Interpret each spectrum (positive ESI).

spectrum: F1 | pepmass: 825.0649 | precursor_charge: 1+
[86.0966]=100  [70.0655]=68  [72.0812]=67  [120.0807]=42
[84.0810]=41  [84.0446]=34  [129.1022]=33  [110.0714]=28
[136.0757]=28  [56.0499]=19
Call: By mass alone: 136.0757 C8H10NO+, 129.1022 C6H13N2O+, 120.0807 C8H10N+, 110.0714 C5H8N3+, 86.0966 C5H12N+, 84.0810 C5H10N+, 84.0446 C4H6NO+, 72.0812 C4H10N+, 70.0655 C4H8N+, 56.0499 C3H6N+. Often a marker: 136.0757 (tyrosine immonium), 120.0807 (phenylalanine immonium), 110.0714 (histidine immonium); isomers are possible. Formula: undetermined. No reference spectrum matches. Observed at 5.2 min.

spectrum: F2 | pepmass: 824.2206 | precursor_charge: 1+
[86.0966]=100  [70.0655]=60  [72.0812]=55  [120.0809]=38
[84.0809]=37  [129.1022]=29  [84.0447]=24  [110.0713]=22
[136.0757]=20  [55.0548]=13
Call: By mass alone: 136.0757 C8H10NO+, 129.1022 C6H13N2O+, 120.0809 C8H10N+, 110.0713 C5H8N3+, 86.0966 C5H12N+, 84.0809 C5H10N+, 84.0447 C4H6NO+, 72.0812 C4H10N+, 70.0655 C4H8N+, 55.0548 C4H7+. Often a marker: 136.0757 (tyrosine immonium), 120.0809 (phenylalanine immonium), 110.0713 (histidine immonium); isomers are possible. Formula: undetermined. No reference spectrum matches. Observed at 5.0 min.

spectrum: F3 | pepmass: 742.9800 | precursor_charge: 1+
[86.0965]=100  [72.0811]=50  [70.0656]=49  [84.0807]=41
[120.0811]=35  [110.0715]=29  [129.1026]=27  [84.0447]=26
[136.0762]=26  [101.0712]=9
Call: By mass alone: 136.0762 C8H10NO+, 129.1026 C6H13N2O+, 120.0811 C8H10N+, 110.0715 C5H8N3+, 101.0712 C4H9N2O+, 86.0965 C5H12N+, 84.0807 C5H10N+, 84.0447 C4H6NO+, 72.0811 C4H10N+, 70.0656 C4H8N+. Often a marker: 136.0762 (tyrosine immonium), 120.0811 (phenylalanine immonium), 110.0715 (histidine immonium); isomers are possible. Formula: undetermined. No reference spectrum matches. Observed at 5.4 min.

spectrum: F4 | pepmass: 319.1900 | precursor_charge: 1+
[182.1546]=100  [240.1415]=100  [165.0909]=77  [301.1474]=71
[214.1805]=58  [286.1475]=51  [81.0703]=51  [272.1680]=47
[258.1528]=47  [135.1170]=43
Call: Tentative composition C19H27O4+. Observed at 4.1 min.

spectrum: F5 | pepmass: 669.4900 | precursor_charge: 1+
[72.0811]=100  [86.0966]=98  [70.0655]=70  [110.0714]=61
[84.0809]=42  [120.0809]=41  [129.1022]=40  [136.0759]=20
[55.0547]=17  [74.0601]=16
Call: By mass alone: 136.0759 C8H10NO+, 129.1022 C6H13N2O+, 120.0809 C8H10N+, 110.0714 C5H8N3+, 86.0966 C5H12N+, 84.0809 C5H10N+, 74.0601 C3H8NO+, 72.0811 C4H10N+, 70.0655 C4H8N+, 55.0547 C4H7+. Often a marker: 136.0759 (tyrosine immonium), 120.0809 (phenylalanine immonium), 110.0714 (histidine immonium); isomers are possible. Tentative formulas, best first: C34H65N6O7+ (98% of fragment height). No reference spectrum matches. Observed at 4.7 min.

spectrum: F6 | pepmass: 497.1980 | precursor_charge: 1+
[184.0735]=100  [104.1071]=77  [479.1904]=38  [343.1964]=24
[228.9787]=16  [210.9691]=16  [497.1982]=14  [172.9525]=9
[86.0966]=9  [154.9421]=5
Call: By mass alone: 104.1071 C5H14NO+, 86.0966 C5H12N+. Often a marker: 104.1071 (choline); isomers are possible. Formula: undetermined. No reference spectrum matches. Observed at 6.0 min.

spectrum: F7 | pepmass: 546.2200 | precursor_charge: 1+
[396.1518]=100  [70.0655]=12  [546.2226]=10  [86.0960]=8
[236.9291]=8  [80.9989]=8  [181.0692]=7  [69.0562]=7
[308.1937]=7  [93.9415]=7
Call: By mass alone: 86.0960 C5H12N+, 70.0655 C4H8N+. Formula: undetermined. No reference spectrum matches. Observed at 5.6 min.

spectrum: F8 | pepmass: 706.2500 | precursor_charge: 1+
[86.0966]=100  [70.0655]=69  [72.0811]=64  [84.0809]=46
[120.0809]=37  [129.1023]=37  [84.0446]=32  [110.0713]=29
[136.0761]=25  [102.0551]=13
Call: By mass alone: 136.0761 C8H10NO+, 129.1023 C6H13N2O+, 120.0809 C8H10N+, 110.0713 C5H8N3+, 102.0551 C4H8NO2+, 86.0966 C5H12N+, 84.0809 C5H10N+, 84.0446 C4H6NO+, 72.0811 C4H10N+, 70.0655 C4H8N+. Often a marker: 136.0761 (tyrosine immonium), 120.0809 (phenylalanine immonium), 110.0713 (histidine immonium); isomers are possible. Tentative formulas, best first: C25H44N3O20+ (97% of fragment height). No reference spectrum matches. Observed at 4.5 min.

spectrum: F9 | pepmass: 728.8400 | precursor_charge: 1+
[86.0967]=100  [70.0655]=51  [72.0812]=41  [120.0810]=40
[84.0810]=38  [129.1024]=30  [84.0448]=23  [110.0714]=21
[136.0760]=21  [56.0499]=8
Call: By mass alone: 136.0760 C8H10NO+, 129.1024 C6H13N2O+, 120.0810 C8H10N+, 110.0714 C5H8N3+, 86.0967 C5H12N+, 84.0810 C5H10N+, 84.0448 C4H6NO+, 72.0812 C4H10N+, 70.0655 C4H8N+, 56.0499 C3H6N+. Often a marker: 136.0760 (tyrosine immonium), 120.0810 (phenylalanine immonium), 110.0714 (histidine immonium); isomers are possible. Formula: undetermined. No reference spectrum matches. Observed at 5.2 min.

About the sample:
Organism or sample type: Mus musculus
Instrument: Q Exactive
Study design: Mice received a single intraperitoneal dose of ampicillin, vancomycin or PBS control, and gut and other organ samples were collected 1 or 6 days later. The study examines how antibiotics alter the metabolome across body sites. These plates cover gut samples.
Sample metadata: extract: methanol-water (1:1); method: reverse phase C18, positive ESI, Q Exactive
Dataset: ABX 3D Mouse Plates 1-16
Accession: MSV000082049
